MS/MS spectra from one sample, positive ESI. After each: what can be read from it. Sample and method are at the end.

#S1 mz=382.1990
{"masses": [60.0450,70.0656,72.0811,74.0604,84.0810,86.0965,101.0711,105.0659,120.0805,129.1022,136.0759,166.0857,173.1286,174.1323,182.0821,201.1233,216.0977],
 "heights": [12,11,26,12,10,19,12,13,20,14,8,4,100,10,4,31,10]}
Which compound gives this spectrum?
Tentatively Thr-Val-Tyr, CC(C)C(NC(=O)C(N)C(C)O)C(=O)NC(Cc1ccc(O)cc1)C(=O)O or a related isomer (C18H27N3O6, [M+H]+). Estimated probability 0.52. Observed at 1.0 min.
Ranked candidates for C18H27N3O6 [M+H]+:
  Thr-Val-Tyr, CC(C)C(NC(=O)C(N)C(C)O)C(=O)NC(Cc1ccc(O)cc1)C(=O)O: 0.20
  Val-Thr-Tyr, CC(C)C(N)C(=O)NC(C(=O)NC(Cc1ccc(O)cc1)C(=O)O)C(C)O: 0.05
  Ser-Ile-Tyr, CCC(C)C(NC(=O)C(N)CO)C(=O)NC(Cc1ccc(O)cc1)C(=O)O: 0.05
  other: 0.70

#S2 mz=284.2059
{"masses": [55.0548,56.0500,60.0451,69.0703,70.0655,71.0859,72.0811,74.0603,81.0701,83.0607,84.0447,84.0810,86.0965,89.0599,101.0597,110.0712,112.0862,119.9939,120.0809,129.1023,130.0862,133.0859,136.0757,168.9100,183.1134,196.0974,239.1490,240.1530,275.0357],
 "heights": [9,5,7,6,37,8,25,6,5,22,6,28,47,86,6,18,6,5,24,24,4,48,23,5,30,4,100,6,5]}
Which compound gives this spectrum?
Neutral losses: C2H7N to 239.1490. Fragment formulas: 239.1490 C10H23O6+, 89.0599 C4H9O2+. Best ion formula, uncertain: C12H30NO6+. Estimated probability 0.81. Observed at 1.0 min.

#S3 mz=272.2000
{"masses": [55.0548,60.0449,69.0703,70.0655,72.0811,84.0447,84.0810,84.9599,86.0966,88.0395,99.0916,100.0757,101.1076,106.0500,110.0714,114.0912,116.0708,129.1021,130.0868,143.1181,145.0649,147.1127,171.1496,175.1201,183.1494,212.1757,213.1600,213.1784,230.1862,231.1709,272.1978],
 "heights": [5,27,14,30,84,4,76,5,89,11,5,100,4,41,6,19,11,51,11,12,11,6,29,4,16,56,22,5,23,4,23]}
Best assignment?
Fragments with one fitting formula: 86.0966 C5H12N+, 84.0810 C5H10N+, 72.0811 C4H10N+. Commonly read as 86.0966 (leucine or isoleucine immonium), 84.0810 (lysine or pipecolate immonium), though other structures fit. Tentative formulas, best first: C18H26NO+ 0.21. Observed at 1.1 min.

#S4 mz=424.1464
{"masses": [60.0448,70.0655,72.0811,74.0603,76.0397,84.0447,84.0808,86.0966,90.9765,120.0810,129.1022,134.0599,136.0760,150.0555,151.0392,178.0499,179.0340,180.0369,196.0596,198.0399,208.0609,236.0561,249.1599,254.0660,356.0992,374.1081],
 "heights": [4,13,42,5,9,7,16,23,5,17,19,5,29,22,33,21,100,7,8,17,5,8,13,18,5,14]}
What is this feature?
Fragments: 179.0340 C9H7O4+, 72.0811 C4H10N+. Best ion formula, uncertain: C16H26NO12+. Estimated probability 0.66. Observed at 1.1 min.

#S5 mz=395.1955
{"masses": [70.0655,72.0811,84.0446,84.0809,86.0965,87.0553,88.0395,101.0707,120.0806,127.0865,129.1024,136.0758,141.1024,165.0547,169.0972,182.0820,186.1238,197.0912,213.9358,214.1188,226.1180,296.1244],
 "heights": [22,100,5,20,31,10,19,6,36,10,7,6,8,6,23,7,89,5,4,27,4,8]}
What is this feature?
Fragments: 186.1238 C8H16N3O2+, 72.0811 C4H10N+. Tentatively Asn-Val-Tyr, CC(C)C(NC(=O)C(N)CC(N)=O)C(=O)NC(Cc1ccc(O)cc1)C(=O)O or a related isomer (C18H26N4O6, [M+H]+). Estimated probability 0.53. Observed at 1.0 min.
Ranked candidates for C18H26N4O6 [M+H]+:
  Asn-Val-Tyr, CC(C)C(NC(=O)C(N)CC(N)=O)C(=O)NC(Cc1ccc(O)cc1)C(=O)O: 0.53
  Val-Asn-Tyr, CC(C)C(N)C(=O)NC(CC(N)=O)C(=O)NC(Cc1ccc(O)cc1)C(=O)O: 0.04
  other: 0.43

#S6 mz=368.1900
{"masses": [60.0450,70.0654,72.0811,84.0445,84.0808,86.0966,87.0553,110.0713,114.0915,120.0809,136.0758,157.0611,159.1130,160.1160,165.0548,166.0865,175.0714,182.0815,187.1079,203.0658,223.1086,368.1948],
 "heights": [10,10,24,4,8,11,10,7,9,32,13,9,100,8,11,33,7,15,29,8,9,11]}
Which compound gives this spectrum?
Fragments with one fitting formula: 120.0809 C8H10N+, 86.0966 C5H12N+, 72.0811 C4H10N+. Commonly read as 120.0809 (phenylalanine immonium), though other structures fit. Observed at 1.1 min.

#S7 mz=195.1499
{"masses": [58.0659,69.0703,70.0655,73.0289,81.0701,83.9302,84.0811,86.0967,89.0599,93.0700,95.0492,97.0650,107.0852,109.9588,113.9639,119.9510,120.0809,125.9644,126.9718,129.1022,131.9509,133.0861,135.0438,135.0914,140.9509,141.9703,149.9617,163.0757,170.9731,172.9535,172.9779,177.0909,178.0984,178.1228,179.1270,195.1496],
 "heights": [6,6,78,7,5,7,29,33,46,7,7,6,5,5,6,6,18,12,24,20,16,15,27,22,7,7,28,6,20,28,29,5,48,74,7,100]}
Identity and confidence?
Neutral losses: NH3 to 178.1228. Best ion formula, uncertain: C11H19N2O+. A better scan would help confirm this. Observed at 1.0 min.

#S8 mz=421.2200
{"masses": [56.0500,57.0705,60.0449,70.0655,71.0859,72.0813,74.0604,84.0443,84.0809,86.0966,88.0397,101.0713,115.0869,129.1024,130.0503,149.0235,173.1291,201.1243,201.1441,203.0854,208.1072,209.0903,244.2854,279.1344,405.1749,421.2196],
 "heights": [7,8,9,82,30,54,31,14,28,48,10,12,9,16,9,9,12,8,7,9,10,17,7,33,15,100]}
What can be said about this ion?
Fragments with one fitting formula: 86.0966 C5H12N+, 72.0813 C4H10N+, 70.0655 C4H8N+. Commonly read as 86.0966 (leucine or isoleucine immonium), 70.0655 (proline immonium), though other structures fit. Observed at 1.0 min.

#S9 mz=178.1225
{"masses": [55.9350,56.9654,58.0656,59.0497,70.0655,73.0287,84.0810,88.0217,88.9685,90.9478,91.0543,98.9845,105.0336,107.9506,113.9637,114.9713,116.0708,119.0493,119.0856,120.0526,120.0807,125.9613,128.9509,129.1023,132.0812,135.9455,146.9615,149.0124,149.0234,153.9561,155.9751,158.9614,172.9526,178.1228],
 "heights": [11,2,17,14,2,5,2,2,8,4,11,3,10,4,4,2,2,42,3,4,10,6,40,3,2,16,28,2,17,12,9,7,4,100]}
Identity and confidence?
Neutral losses: C3H9N to 119.0493. Fragments: 119.0493 C8H7O+, 58.0656 C3H8N+. Tentatively trimethyl(phenacyl)azanium, C[N+](C)(C)CC(=O)c1ccccc1 (C11H16NO, [M]+). Observed at 1.0 min.

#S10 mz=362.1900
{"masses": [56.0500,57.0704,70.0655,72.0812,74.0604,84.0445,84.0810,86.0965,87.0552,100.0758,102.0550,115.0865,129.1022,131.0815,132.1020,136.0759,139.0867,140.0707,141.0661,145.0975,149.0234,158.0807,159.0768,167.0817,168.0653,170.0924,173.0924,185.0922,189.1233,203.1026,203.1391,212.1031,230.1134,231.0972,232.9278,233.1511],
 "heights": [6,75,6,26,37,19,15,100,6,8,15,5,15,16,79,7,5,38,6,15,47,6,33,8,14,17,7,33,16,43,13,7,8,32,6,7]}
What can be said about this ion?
Best ion formula, uncertain: C15H28N3O7+. A better scan would help confirm this. Estimated probability 0.66. Observed at 1.1 min.

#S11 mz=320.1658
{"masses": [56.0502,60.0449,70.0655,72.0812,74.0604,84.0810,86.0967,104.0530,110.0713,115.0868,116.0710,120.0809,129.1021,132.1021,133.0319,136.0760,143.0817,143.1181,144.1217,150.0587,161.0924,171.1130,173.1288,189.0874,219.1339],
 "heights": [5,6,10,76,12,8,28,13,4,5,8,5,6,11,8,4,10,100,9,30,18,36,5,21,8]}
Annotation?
Fragments with one fitting formula: 86.0967 C5H12N+, 74.0604 C3H8NO+, 72.0812 C4H10N+. Commonly read as 86.0967 (leucine or isoleucine immonium), though other structures fit. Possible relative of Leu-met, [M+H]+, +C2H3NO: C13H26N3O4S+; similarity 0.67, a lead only. Observed at 1.0 min.

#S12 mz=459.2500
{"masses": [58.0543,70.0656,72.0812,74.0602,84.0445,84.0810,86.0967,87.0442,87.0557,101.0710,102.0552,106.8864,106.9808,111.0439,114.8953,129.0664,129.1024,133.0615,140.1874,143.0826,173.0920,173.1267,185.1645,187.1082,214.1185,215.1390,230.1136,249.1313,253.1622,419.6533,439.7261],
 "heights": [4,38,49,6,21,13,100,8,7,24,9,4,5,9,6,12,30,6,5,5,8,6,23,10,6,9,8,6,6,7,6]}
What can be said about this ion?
Fragments with one fitting formula: 86.0967 C5H12N+, 72.0812 C4H10N+, 70.0656 C4H8N+. Commonly read as 86.0967 (leucine or isoleucine immonium), 70.0656 (proline immonium), though other structures fit. Tentative formulas, best first: C25H35N2O6+ 0.20. Observed at 1.0 min.

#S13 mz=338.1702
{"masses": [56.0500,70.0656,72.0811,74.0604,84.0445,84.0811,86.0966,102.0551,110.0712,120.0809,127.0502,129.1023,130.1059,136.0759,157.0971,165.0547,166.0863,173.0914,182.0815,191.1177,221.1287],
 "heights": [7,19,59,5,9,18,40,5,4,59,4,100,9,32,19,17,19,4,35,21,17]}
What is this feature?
Tentatively Thr-Ala-Phe, CC(NC(=O)C(N)C(C)O)C(=O)NC(Cc1ccccc1)C(=O)O or a related isomer (C16H23N3O5, [M+H]+). Estimated probability 0.51. Observed at 1.0 min.

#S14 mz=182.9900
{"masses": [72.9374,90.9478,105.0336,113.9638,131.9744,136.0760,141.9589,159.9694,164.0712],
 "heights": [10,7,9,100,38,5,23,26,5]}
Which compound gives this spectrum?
Likely inorganic or metal-containing ion. Estimated probability 0.80. Observed at 1.0 min.

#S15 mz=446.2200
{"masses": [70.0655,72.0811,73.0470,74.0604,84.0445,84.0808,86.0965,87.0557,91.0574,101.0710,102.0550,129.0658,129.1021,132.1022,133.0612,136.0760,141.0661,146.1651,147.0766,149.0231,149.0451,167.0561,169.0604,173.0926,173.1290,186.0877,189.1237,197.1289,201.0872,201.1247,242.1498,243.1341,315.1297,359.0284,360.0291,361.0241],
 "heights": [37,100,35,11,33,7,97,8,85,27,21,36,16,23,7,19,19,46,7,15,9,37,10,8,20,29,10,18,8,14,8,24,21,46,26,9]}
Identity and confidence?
Fragments with one fitting formula: 146.1651 C7H20N3+, 86.0965 C5H12N+, 72.0811 C4H10N+. Commonly read as 86.0965 (leucine or isoleucine immonium), though other structures fit. Observed at 1.1 min.

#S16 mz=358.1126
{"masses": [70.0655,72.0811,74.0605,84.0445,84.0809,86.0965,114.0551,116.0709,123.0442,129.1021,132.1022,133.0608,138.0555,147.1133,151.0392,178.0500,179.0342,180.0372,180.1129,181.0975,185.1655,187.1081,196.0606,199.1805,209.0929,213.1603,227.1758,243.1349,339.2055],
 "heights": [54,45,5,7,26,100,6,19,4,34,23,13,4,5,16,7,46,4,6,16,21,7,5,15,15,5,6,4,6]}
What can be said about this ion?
Best ion formula, uncertain: C15H20NO9+. A better scan would help confirm this. Estimated probability 0.75. Observed at 1.1 min.

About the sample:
Source: Rattus norvegicus
Instrument: Q Exactive
Material: feces
Dataset: ONR RatStudy
Keywords: Sleep Deprivation
